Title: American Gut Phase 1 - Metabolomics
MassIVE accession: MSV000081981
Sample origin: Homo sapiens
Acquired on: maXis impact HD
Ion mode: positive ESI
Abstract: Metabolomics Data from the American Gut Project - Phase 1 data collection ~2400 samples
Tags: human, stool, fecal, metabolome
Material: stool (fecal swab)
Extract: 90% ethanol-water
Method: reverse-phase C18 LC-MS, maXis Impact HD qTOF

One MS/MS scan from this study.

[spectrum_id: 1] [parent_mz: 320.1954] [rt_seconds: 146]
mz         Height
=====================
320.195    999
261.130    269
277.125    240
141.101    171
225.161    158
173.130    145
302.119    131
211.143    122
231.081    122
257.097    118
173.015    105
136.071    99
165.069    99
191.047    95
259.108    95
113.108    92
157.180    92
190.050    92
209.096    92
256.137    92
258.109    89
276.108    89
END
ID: Low-mass fragments fit 113.108 C6H13N2+.
